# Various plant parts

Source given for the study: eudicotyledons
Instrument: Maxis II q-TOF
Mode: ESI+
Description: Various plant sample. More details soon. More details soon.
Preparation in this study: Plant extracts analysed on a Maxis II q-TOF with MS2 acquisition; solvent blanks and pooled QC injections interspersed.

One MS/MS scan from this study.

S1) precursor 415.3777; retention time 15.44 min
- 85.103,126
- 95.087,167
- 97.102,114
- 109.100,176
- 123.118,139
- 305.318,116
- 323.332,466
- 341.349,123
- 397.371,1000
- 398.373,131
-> The ion is C25H51O4+. This ion alone may not settle the call.
